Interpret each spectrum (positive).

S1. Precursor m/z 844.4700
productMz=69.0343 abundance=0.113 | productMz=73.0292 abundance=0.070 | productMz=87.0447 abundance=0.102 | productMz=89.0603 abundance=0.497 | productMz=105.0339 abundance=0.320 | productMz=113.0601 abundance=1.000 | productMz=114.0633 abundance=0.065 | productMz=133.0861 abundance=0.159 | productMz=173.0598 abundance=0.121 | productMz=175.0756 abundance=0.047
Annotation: Low-mass fragments fit 113.0601 C6H9O2+, 89.0603 C4H9O2+, 87.0447 C4H7O2+, 73.0292 C3H5O2+, 69.0343 C4H5O+. Often a marker: 89.0603 (polyethylene glycol unit); isomers are possible. tR 20.3 min.

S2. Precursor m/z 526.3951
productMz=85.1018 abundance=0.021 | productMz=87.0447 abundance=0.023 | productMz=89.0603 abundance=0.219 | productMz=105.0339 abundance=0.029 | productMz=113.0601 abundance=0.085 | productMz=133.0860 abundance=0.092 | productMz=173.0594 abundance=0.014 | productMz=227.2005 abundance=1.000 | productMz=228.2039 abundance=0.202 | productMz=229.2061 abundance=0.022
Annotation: Low-mass fragments fit 113.0601 C6H9O2+, 89.0603 C4H9O2+. Often a marker: 89.0603 (polyethylene glycol unit); isomers are possible. tR 20.3 min.

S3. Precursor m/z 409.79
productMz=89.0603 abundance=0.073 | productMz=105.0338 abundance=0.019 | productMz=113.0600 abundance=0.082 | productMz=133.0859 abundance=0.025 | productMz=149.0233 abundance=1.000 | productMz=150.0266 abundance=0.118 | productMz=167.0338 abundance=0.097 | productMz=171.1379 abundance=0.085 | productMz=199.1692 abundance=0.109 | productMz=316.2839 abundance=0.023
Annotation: Low-mass fragments fit 113.0600 C6H9O2+, 89.0603 C4H9O2+. tR 20.3 min.

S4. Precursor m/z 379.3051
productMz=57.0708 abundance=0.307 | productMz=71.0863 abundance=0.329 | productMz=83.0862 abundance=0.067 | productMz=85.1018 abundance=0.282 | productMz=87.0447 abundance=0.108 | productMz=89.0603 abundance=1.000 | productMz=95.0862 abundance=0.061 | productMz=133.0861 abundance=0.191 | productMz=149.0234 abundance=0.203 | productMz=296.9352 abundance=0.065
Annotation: Low-mass fragments fit 95.0862 C7H11+, 89.0603 C4H9O2+, 87.0447 C4H7O2+, 85.1018 C6H13+, 83.0862 C6H11+, 71.0863 C5H11+, 57.0708 C4H9+. Often a marker: 89.0603 (polyethylene glycol unit); isomers are possible. tR 20.3 min.

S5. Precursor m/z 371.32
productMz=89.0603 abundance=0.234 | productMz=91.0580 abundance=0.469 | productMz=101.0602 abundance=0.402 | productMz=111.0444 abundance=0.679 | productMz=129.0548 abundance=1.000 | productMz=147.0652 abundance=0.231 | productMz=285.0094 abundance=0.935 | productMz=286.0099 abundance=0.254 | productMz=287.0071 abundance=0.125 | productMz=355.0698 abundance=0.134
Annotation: Likely siloxane background ion. tR 20.3 min.

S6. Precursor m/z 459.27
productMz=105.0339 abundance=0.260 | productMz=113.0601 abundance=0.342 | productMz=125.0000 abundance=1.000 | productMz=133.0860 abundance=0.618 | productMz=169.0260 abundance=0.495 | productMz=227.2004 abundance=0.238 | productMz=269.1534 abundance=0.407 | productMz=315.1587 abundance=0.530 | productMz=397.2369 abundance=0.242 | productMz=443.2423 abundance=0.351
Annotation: Low-mass fragments fit 113.0601 C6H9O2+. tR 20.3 min.

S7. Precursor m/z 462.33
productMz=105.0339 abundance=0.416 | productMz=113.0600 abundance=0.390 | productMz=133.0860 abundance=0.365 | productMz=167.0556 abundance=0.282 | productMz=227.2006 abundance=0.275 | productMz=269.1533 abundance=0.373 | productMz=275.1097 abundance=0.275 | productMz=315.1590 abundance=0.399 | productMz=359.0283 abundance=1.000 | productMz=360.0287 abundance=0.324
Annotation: Likely siloxane background ion. A better scan would help confirm this. tR 20.3 min.

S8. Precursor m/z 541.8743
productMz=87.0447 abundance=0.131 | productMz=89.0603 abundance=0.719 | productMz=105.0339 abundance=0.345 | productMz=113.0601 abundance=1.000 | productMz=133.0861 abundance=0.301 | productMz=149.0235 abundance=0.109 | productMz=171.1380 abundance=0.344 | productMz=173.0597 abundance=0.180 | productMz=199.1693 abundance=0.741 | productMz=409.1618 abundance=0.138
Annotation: Low-mass fragments fit 113.0601 C6H9O2+, 89.0603 C4H9O2+, 87.0447 C4H7O2+. Often a marker: 89.0603 (polyethylene glycol unit); isomers are possible. tR 20.3 min.

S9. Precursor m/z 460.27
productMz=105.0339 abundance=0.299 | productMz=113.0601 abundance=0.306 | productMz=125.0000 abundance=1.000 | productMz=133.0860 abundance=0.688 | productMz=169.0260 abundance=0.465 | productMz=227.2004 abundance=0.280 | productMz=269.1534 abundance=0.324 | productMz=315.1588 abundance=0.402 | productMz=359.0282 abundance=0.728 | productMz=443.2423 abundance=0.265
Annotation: Low-mass fragments fit 113.0601 C6H9O2+. tR 20.3 min.

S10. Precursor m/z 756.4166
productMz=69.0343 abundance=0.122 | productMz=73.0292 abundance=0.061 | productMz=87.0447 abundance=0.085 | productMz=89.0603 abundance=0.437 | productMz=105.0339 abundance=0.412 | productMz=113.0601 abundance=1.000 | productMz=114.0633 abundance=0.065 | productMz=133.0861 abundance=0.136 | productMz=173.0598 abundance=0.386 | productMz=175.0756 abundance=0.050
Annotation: Low-mass fragments fit 113.0601 C6H9O2+, 89.0603 C4H9O2+, 87.0447 C4H7O2+, 73.0292 C3H5O2+, 69.0343 C4H5O+. Often a marker: 89.0603 (polyethylene glycol unit); isomers are possible. tR 20.3 min.

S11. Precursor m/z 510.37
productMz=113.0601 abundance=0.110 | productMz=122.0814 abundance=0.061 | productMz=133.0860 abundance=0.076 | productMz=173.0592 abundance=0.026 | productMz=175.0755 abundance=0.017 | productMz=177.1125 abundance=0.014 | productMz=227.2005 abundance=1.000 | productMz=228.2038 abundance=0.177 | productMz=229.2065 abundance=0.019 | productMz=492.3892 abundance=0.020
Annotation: Low-mass fragments fit 122.0814 C4H12NO3+, 113.0601 C6H9O2+. tR 20.3 min.

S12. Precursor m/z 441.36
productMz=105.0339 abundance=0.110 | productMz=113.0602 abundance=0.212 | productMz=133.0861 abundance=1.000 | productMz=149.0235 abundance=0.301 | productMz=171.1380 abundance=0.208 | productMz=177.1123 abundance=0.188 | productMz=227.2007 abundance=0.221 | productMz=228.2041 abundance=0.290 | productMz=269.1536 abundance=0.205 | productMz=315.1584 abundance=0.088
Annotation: Low-mass fragments fit 113.0602 C6H9O2+. tR 20.4 min.

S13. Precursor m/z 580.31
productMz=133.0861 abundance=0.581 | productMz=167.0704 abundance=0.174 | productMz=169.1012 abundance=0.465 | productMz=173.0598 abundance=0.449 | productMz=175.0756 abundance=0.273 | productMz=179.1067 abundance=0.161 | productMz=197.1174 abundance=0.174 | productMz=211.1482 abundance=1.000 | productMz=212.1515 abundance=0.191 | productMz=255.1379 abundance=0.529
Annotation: Unassigned. tR 20.4 min.

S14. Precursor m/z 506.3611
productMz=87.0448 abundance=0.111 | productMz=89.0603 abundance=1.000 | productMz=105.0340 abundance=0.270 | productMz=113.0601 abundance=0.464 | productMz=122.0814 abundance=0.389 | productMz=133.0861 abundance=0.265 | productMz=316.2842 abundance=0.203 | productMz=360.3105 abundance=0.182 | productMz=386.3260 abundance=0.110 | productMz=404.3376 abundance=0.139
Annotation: Low-mass fragments fit 122.0814 C4H12NO3+, 113.0601 C6H9O2+, 89.0603 C4H9O2+, 87.0448 C4H7O2+. Often a marker: 89.0603 (polyethylene glycol unit); isomers are possible. tR 20.4 min.

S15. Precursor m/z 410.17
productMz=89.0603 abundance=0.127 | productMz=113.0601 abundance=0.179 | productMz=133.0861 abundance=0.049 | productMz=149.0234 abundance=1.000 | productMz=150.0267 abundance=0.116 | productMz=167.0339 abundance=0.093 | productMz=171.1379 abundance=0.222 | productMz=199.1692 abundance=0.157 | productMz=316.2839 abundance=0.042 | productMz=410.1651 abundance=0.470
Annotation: Low-mass fragments fit 113.0601 C6H9O2+, 89.0603 C4H9O2+. tR 20.4 min.

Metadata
Organism or sample type: Theonella swinhoei
Acquired on: Q Exactive
Study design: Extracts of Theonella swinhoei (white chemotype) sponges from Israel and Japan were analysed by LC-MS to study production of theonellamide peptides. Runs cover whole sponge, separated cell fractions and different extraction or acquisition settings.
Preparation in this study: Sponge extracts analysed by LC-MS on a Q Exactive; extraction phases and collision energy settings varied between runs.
Study: Theonella swinhoei (white chemotype)
